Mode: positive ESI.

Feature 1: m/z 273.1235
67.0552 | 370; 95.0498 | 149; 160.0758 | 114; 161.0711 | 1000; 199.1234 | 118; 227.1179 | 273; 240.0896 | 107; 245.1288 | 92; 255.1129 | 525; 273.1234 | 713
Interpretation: Likely formula C15H16N2O3 ([M+H]+, ion C15H17N2O3+). (p = 0.84). Collision energy 27.5.
Annotated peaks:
- 273.1234 C15H17N2O3+ precursor
- 255.1129 C15H15N2O2+ (loss of H2O)
- 245.1288 C14H17N2O2+ (loss of CO)
- 240.0896 C14H12N2O2+•
- 227.1179 C14H15N2O+ (loss of CH2O2)
- 199.1234 C13H15N2+ (loss of C2H2O3)
- 161.0711 C9H9N2O+ (loss of C6H8O2)
- 160.0758 C10H10NO+ (loss of C5H7NO2)
- 95.0498 C6H7O+ (loss of C9H10N2O2)
- 67.0552 C5H7+

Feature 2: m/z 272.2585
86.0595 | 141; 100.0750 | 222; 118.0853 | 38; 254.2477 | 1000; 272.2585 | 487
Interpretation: Likely formula C16H33NO2 ([M+H]+, ion C16H34NO2+). (p = 0.81). Collision energy 27.5.
Candidates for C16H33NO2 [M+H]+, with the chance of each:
- CCCCCCCCCCCCN1CCOC(O)C1 (in silico), p=11%
- something else, p=89%
Annotated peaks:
- 272.2585 C16H34NO2+ precursor
- 254.2477 C16H32NO+ (loss of H2O)
- 100.0750 C5H10NO+ (loss of C11H24O)
- 86.0595 C4H8NO+ (loss of C12H26O)

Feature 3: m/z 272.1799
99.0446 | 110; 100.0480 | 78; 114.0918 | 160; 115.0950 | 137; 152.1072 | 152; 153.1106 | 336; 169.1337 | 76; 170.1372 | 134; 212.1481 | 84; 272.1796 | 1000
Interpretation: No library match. No confident formula. Fragments with one fitting formula: 169.1337 C9H17N2O+, 152.1072 C9H14NO+, 114.0918 C6H12NO+. Collision energy 27.5.

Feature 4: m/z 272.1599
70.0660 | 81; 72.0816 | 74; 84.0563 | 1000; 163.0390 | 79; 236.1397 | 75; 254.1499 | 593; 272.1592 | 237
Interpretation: Tentative composition C12H22N3O4+. (p = 0.68). Collision energy 27.5.
Candidates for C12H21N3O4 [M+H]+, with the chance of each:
- N=C1NCC(C(CCCC=C(CO)CO)C(=O)O)N1 (in silico), p=13%
- something else, p=87%
Annotated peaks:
- 272.1592 C12H22N3O4+ precursor
- 254.1499 C12H20N3O3+ (loss of H2O)
- 236.1397 C12H18N3O2+ (loss of 2 H2O)
- 84.0563 C3H6N3+ (loss of C9H16O4)
- 72.0816 C4H10N+
- 70.0660 C4H8N+

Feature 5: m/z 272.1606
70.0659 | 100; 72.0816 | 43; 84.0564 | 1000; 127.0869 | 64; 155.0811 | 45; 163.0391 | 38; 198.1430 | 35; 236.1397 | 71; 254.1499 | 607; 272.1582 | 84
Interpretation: Tentative composition C12H22N3O4+. (p = 0.68). Collision energy 27.5.
Candidates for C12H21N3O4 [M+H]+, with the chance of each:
- N=C1NCC(C(CCCC=C(CO)CO)C(=O)O)N1 (in silico), p=13%
- something else, p=87%
Annotated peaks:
- 272.1582 C12H22N3O4+ precursor
- 254.1499 C12H20N3O3+ (loss of H2O)
- 236.1397 C12H18N3O2+ (loss of 2 H2O)
- 155.0811 C7H11N2O2+ (loss of C5H11NO2)
- 127.0869 C6H11N2O+ (loss of C6H11NO3)
- 84.0564 C3H6N3+ (loss of C9H16O4)
- 72.0816 C4H10N+
- 70.0659 C4H8N+

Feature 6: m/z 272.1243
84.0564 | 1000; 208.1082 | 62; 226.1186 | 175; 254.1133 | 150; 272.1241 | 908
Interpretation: Likely formula C11H17N3O5 ([M+H]+, ion C11H18N3O5+). (p = 0.76). Collision energy 27.5.
Candidates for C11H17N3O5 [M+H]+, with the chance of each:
- CC1CC2C(O)N=C(N)NC23C(O)C(=O)OC1C3O, p=10%
- something else, p=90%
Annotated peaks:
- 272.1241 C11H18N3O5+ precursor
- 254.1133 C11H16N3O4+ (loss of H2O)
- 226.1186 C10H16N3O3+ (loss of CH2O2)
- 208.1082 C10H14N3O2+ (loss of CH2O2 + H2O)
- 84.0564 C3H6N3+ (loss of C8H12O5)

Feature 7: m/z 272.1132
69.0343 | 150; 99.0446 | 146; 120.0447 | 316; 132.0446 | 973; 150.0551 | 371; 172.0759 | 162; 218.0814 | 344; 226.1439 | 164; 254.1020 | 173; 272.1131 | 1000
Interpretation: [M+H]+ of C12H17NO6, probably O=C(O)c1ccccc1NCC(O)C(O)C(O)CO. (p = 0.71). Collision energy 27.5.
Candidates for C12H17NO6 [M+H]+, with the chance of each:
- O=C(O)c1ccccc1NCC(O)C(O)C(O)CO, p=71%
- something else, p=29%
Annotated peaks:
- 272.1131 C12H18NO6+ precursor
- 254.1020 C12H16NO5+ (loss of H2O)
- 218.0814 C12H12NO3+ (loss of 3 H2O)
- 172.0759 C11H10NO+ (loss of CH8O5)
- 150.0551 C8H8NO2+ (piece *CNc1ccccc1C(=O)O)
- 132.0446 C8H6NO+ (loss of C4H12O5)
- 120.0447 C7H6NO+ (loss of C5H12O5)
- 99.0446 C5H7O2+ (loss of C7H11NO4)
- 69.0343 C4H5O+

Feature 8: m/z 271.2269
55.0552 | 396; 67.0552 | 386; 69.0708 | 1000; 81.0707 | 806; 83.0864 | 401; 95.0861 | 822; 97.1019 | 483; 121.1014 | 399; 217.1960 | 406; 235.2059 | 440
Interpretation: Composition C16H31O3+; not identified further. (p = 1.00). Collision energy 27.5.
Annotated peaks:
- 235.2059 C16H27O+ (loss of 2 H2O)
- 217.1960 C16H25+ (loss of 3 H2O)
- 121.1014 C9H13+ (loss of C7H18O3)
- 97.1019 C7H13+ (loss of C9H18O3)
- 95.0861 C7H11+ (loss of C9H20O3)
- 83.0864 C6H11+ (loss of C10H20O3)
- 81.0707 C6H9+ (loss of C10H22O3)
- 69.0708 C5H9+
- 67.0552 C5H7+
- 55.0552 C4H7+

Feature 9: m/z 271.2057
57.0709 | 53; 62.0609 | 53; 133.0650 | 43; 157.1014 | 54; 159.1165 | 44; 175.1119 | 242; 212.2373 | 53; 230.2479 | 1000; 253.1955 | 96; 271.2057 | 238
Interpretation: Tentative composition C19H27O+. Some main peaks are unassigned, so the spectrum may be mixed. Collision energy 27.5.

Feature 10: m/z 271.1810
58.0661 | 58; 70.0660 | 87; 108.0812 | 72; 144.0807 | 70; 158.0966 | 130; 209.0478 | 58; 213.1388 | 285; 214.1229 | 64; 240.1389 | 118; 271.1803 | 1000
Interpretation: Tentative composition C17H23N2O+. (p = 0.58). Collision energy 27.5.
Candidates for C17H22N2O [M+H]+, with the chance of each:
- CN1CCC2c3c([nH]c4ccccc34)C(C)(C)OC2C1, p=20%
- CCCn1cc(CCC(C)=O)c2cc3c(cc21)CNC3, p=3%
- something else, p=77%
Annotated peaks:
- 271.1803 C17H23N2O+ precursor
- 240.1389 C16H18NO+ (loss of CH5N)
- 214.1229 C14H16NO+ (loss of C3H7N)
- 213.1388 C14H17N2+ (loss of C3H6O)
- 158.0966 C11H12N+ (loss of C6H11NO)
- 144.0807 C10H10N+ (loss of C7H13NO)
- 108.0812 C7H10N+ (loss of C10H13NO)
- 70.0660 C4H8N+
- 58.0661 C3H8N+

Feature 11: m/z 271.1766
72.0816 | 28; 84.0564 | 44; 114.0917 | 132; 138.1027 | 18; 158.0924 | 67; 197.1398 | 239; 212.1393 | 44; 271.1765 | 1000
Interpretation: Likely formula C12H22N4O3 ([M+H]+, ion C12H23N4O3+). (p = 0.76). Collision energy 27.5.
Annotated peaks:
- 271.1765 C12H23N4O3+ precursor
- 212.1393 C10H18N3O2+ (loss of C2H5NO)
- 197.1398 C9H17N4O+ (loss of C3H6O2)
- 158.0924 C6H12N3O2+ (loss of C6H11NO)
- 138.1027 C7H12N3+ (loss of C5H11NO3)
- 114.0917 C6H12NO+ (loss of C6H11N3O2)
- 84.0564 C3H6N3+ (loss of C9H17NO3)
- 72.0816 C4H10N+ (loss of C8H13N3O3)

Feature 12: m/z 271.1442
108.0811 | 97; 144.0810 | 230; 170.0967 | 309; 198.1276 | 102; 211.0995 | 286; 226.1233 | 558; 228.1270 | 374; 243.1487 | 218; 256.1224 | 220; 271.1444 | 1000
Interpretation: Tentative composition C16H19N2O2+. (p = 0.88). Collision energy 27.5.
Candidates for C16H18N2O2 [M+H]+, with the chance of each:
- CC=C1C2C=C(C)CC1(NC=O)c1ccc(=O)[nH]c1C2, p=14%
- CC(=CCc1ccc2c(c1)NC(=O)C2=C(C)C)C(N)=O, p=5%
- something else, p=81%
Annotated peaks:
- 271.1444 C16H19N2O2+ precursor
- 243.1487 C15H19N2O+ (loss of CO)
- 228.1270 C14H16N2O+•
- 226.1233 C15H16NO+ (loss of CH3NO)
- 211.0995 C14H13NO+•
- 198.1276 C14H16N+ (loss of C2H3NO2)
- 170.0967 C12H12N+ (loss of C4H7NO2)
- 144.0810 C10H10N+ (loss of C6H9NO2)
- 108.0811 C7H10N+ (loss of C9H9NO2)

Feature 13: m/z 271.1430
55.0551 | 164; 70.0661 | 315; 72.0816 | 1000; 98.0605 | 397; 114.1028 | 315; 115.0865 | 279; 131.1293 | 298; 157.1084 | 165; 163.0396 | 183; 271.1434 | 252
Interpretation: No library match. No confident formula. Fragments with one fitting formula: 131.1293 C5H15N4+, 115.0865 C5H11N2O+, 114.1028 C5H12N3+, 98.0605 C5H8NO+. Collision energy 27.5.

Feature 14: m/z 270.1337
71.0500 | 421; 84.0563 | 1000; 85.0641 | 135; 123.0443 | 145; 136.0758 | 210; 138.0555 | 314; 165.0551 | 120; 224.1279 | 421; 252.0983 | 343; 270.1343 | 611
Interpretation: Likely formula C13H19NO5 ([M+H]+, ion C13H20NO5+). (p = 0.75). Collision energy 27.5.
Annotated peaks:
- 270.1343 C13H20NO5+ precursor
- 224.1279 C12H18NO3+ (loss of CH2O2)
- 165.0551 C9H9O3+ (loss of C4H11NO2)
- 138.0555 C7H8NO2+ (loss of C6H12O3)
- 136.0758 C8H10NO+ (loss of C5H10O4)
- 123.0443 C7H7O2+ (loss of C6H13NO3)
- 85.0641 C5H9O+ (loss of C8H11NO4)
- 71.0500 C4H7O+ (loss of C9H13NO4)

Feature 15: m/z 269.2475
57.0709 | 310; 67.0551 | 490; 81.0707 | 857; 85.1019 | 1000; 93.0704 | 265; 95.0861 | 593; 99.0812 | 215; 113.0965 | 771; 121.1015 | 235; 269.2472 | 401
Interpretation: Likely formula C17H32O2 ([M+H]+, ion C17H33O2+). (p = 0.81). Collision energy 27.5.
Annotated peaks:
- 269.2472 C17H33O2+ precursor
- 121.1015 C9H13+ (loss of C8H20O2)
- 113.0965 C7H13O+ (loss of C10H20O)
- 99.0812 C6H11O+ (loss of C11H22O)
- 95.0861 C7H11+ (loss of C10H22O2)
- 93.0704 C7H9+ (loss of C10H24O2)
- 85.1019 C6H13+ (loss of C11H20O2)
- 81.0707 C6H9+ (loss of C11H24O2)
- 67.0551 C5H7+
- 57.0709 C4H9+

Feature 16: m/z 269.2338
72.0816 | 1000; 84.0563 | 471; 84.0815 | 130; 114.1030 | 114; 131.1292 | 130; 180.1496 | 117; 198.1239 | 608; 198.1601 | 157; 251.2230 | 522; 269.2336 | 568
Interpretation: Likely formula C14H28N4O ([M+H]+, ion C14H29N4O+). (p = 0.79). Collision energy 27.5.
Annotated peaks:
- 269.2336 C14H29N4O+ precursor
- 251.2230 C14H27N4+ (loss of H2O)
- 198.1601 C10H20N3O+ (loss of C4H9N)
- 180.1496 C10H18N3+ (loss of C4H11NO)
- 131.1292 C5H15N4+ (loss of C9H14O)
- 114.1030 C5H12N3+ (loss of C9H17NO)
- 84.0815 C5H10N+ (loss of C9H19N3O)
- 84.0563 C3H6N3+ (loss of C11H23NO)
- 72.0816 C4H10N+ (loss of C10H19N3O)

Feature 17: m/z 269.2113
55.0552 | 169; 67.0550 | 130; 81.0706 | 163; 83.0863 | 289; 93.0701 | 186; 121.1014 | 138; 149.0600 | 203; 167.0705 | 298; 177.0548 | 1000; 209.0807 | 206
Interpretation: Composition C16H29O3+; not identified further. Some main peaks are unassigned, so the spectrum may be mixed. Collision energy 27.5.

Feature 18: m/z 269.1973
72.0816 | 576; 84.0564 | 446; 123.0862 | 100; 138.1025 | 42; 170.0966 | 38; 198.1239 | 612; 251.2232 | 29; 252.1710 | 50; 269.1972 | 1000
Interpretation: Likely formula C13H24N4O2 ([M+H]+, ion C13H25N4O2+). (p = 0.73). Collision energy 27.5.
Annotated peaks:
- 269.1972 C13H25N4O2+ precursor
- 252.1710 C13H22N3O2+ (loss of NH3)
- 198.1239 C9H16N3O2+ (loss of C4H9N)
- 138.1025 C7H12N3+ (loss of C6H13NO2)
- 84.0564 C3H6N3+ (loss of C10H19NO2)
- 72.0816 C4H10N+ (loss of C9H15N3O2)

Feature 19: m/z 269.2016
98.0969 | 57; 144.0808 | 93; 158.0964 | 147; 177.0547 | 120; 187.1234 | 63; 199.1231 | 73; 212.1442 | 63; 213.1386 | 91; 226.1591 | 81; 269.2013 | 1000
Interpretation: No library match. No confident formula. Mass differences fit C4H8 to 213.1386. Fragments with one fitting formula: 158.0964 C11H12N+, 144.0808 C10H10N+, 98.0969 C6H12N+. Collision energy 27.5.

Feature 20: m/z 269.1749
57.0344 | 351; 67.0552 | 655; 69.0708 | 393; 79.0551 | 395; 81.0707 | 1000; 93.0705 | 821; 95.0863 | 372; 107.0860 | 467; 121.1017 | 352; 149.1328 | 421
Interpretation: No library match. No confident formula. Fragments with one fitting formula: 149.1328 C11H17+, 121.1017 C9H13+, 107.0860 C8H11+, 93.0705 C7H9+. Collision energy 27.5.

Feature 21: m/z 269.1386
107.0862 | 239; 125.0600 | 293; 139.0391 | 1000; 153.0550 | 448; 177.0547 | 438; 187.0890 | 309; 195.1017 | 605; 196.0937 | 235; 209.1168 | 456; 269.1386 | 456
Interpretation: Tentative composition C14H21O5+. (p = 0.87). Collision energy 27.5.
Annotated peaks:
- 269.1386 C14H21O5+ precursor
- 209.1168 C12H17O3+ (loss of C2H4O2)
- 195.1017 C11H15O3+ (loss of C3H6O2)
- 153.0550 C8H9O3+ (loss of C6H12O2)
- 139.0391 C7H7O3+ (loss of C7H14O2)
- 125.0600 C7H9O2+ (loss of C7H12O3)
- 107.0862 C8H11+ (loss of C6H10O5)

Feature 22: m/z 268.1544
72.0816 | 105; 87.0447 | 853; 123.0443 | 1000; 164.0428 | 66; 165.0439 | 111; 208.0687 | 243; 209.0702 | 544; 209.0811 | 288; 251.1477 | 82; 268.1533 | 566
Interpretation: Tentative composition C14H22NO4+. (p = 0.64). Collision energy 27.5.
Annotated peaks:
- 268.1533 C14H22NO4+ precursor
- 209.0811 C11H13O4+ (loss of C3H9N)
- 123.0443 C7H7O2+ (loss of C7H15NO2)
- 87.0447 C4H7O2+ (loss of C10H15NO2)
- 72.0816 C4H10N+ (loss of C10H12O4)

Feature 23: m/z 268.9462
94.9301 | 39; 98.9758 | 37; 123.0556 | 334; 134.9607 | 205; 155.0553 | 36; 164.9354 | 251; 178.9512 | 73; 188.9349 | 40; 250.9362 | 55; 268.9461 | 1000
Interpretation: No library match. No confident formula. Mass differences fit H2O to 250.9362. Collision energy 27.5.

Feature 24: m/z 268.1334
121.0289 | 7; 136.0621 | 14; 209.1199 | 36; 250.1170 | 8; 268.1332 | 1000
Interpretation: Likely formula C17H17NO2 ([M+H]+, ion C17H18NO2+). (p = 0.73). Collision energy 27.5.
Annotated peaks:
- 268.1332 C17H18NO2+ precursor
- 209.1199 C15H15N+•
- 121.0289 C7H5O2+ (loss of C10H13N)

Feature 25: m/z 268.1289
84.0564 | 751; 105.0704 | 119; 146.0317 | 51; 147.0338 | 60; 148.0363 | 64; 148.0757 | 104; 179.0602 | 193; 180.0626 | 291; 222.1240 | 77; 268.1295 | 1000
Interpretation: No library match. No confident formula. Mass differences fit CH2O2 to 222.1240. Fragments with one fitting formula: 105.0704 C8H9+. Collision energy 27.5.

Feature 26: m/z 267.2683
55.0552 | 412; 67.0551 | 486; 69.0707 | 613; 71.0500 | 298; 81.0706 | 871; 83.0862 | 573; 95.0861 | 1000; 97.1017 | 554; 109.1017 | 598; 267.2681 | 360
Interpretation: Tentatively the lipid FOH 18:2 (C18H34O, [M+H]+). (p = 0.53). Collision energy 27.5.
Annotated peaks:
- 267.2681 C18H35O+ precursor
- 109.1017 C8H13+ (loss of C10H22O)
- 97.1017 C7H13+ (loss of C11H22O)
- 95.0861 C7H11+ (loss of C11H24O)
- 83.0862 C6H11+ (loss of C12H24O)
- 81.0706 C6H9+ (loss of C12H26O)
- 71.0500 C4H7O+ (loss of C14H28)
- 69.0707 C5H9+ (loss of C13H26O)
- 67.0551 C5H7+
- 55.0552 C4H7+

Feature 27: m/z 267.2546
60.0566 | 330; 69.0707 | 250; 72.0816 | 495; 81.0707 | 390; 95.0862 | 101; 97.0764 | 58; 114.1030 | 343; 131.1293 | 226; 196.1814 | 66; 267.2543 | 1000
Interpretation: Tentative composition C15H31N4+. (p = 0.51). Collision energy 27.5.
Annotated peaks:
- 267.2543 C15H31N4+ precursor
- 196.1814 C11H22N3+ (loss of C4H9N)
- 131.1293 C5H15N4+ (loss of C10H16)
- 114.1030 C5H12N3+ (loss of C10H19N)
- 97.0764 C5H9N2+ (loss of C10H22N2)
- 95.0862 C7H11+ (loss of C8H20N4)
- 81.0707 C6H9+ (loss of C9H22N4)
- 72.0816 C4H10N+ (loss of C11H21N3)
- 69.0707 C5H9+ (loss of C10H22N4)

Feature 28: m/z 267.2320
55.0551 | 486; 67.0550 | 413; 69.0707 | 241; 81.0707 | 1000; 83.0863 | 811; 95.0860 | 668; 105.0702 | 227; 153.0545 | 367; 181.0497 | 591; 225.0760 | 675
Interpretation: Likely formula C17H30O2 ([M+H]+, ion C17H31O2+). (p = 0.84). Collision energy 27.5.
Annotated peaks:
- 105.0702 C8H9+ (loss of C9H22O2)
- 95.0860 C7H11+ (loss of C10H20O2)
- 83.0863 C6H11+ (loss of C11H20O2)
- 81.0707 C6H9+ (loss of C11H22O2)
- 69.0707 C5H9+ (loss of C12H22O2)
- 67.0550 C5H7+
- 55.0551 C4H7+

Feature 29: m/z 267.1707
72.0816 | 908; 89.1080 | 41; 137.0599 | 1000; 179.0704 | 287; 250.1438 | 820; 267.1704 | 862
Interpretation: [M+H]+ of C14H22N2O3, probably COc1cc(CCC(=O)NCCCCN)ccc1O. Class: Phenols. (p = 0.77). Collision energy 27.5.
Candidates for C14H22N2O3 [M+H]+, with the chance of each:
- COc1cc(CCC(=O)NCCCCN)ccc1O, p=77%
- something else, p=23%
Annotated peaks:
- 267.1704 C14H23N2O3+ precursor
- 250.1438 C14H20NO3+ (loss of NH3)
- 179.0704 C10H11O3+ (piece *C(=O)CCc1ccc(O)c(OC)c1)
- 137.0599 C8H9O2+ (piece *Cc1ccc(O)c(OC)c1)
- 89.1080 C4H13N2+ (piece *NCCCCN)
- 72.0816 C4H10N+ (piece *CCCCN)

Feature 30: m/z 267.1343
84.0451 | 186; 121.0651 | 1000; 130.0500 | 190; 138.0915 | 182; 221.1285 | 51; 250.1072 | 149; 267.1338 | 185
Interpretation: [M+H]+ of C13H18N2O4, probably gamma-glutamyltyramine, NC(CCC(=O)NCCc1ccc(O)cc1)C(=O)O. (p = 0.72). Collision energy 27.5.
Candidates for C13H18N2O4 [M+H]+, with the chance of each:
- gamma-glutamyltyramine, NC(CCC(=O)NCCc1ccc(O)cc1)C(=O)O, p=72%
- NC(=O)CCC(NCCc1ccc(O)cc1)C(=O)O, p=3%
- something else, p=25%
Annotated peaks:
- 267.1338 C13H19N2O4+ precursor
- 250.1072 C13H16NO4+ (loss of NH3)
- 221.1285 C12H17N2O2+ (loss of CH2O2)
- 138.0915 C8H12NO+ (piece *NCCc1ccc(O)cc1)
- 130.0500 C5H8NO3+ (piece *C(=O)CCC(N)C(=O)O)
- 121.0651 C8H9O+ (piece *CCc1ccc(O)cc1)
- 84.0451 C4H6NO+ (loss of C9H13NO3)

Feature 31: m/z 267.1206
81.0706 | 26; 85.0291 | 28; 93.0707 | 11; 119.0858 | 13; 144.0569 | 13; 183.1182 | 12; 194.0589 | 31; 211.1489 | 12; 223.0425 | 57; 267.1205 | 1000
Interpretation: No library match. No confident formula. Fragments with one fitting formula: 85.0291 C4H5O2+, 81.0706 C6H9+. Collision energy 27.5.

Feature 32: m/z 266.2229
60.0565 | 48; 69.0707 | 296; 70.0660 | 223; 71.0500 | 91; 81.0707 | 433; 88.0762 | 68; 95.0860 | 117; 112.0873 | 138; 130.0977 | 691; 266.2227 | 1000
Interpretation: Likely formula C15H27N3O ([M+H]+, ion C15H28N3O+). (p = 0.77). Collision energy 27.5.
Annotated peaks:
- 266.2227 C15H28N3O+ precursor
- 130.0977 C5H12N3O+ (loss of C10H16)
- 112.0873 C5H10N3+ (loss of C10H18O)
- 95.0860 C7H11+ (loss of C8H17N3O)
- 88.0762 C4H10NO+ (loss of C11H18N2)
- 81.0707 C6H9+ (loss of C9H19N3O)
- 71.0500 C4H7O+ (loss of C11H21N3)
- 70.0660 C4H8N+ (loss of C11H20N2O)
- 69.0707 C5H9+ (loss of C10H19N3O)

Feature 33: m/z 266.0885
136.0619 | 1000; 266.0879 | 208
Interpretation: Likely formula C10H11N5O4 ([M+H]+, ion C10H12N5O4+). (p = 0.85). Collision energy 27.5.
Candidates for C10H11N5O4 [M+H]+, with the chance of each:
- 5'-dehydroadenosine, Nc1ncnc2c1ncn2C1OC(C=O)C(O)C1O, p=41%
- Adenosine dialdehyde, Nc1ncnc2c1ncn2C(C=O)OC(C=O)CO, p=16%
- Nc1ncnc2c1ncn2C1OC(CO)C2OOC21, p=6%
- 3'-oxo-adenosine, Nc1ncnc2c1ncn2C1OC(CO)C(=O)C1O, p=4%
- something else, p=33%
Annotated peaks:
- 266.0879 C10H12N5O4+ precursor
- 136.0619 C5H6N5+ (loss of C5H6O4)

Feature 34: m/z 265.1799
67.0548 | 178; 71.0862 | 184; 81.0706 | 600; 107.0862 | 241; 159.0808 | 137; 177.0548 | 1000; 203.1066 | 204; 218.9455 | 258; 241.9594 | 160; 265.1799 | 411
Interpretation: Tentative composition C16H25O3+. (p = 0.81). Collision energy 27.5.
Candidates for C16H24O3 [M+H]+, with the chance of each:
- CC(C)=CCCC(C)=CCCC1=CC(CO)OC1=O, p=12%
- COC1OC(=O)C=C1CCC=C(C)CCC=C(C)C, p=9%
- something else, p=79%
Annotated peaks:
- 265.1799 C16H25O3+ precursor
- 203.1066 C13H15O2+ (loss of C3H10O)
- 107.0862 C8H11+ (loss of C8H14O3)
- 81.0706 C6H9+ (loss of C10H16O3)
- 71.0862 C5H11+ (loss of C11H14O3)
- 67.0548 C5H7+ (loss of C11H18O3)

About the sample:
Study organism: Selaginella moellendorffii
Acquired on: Q Exactive
Data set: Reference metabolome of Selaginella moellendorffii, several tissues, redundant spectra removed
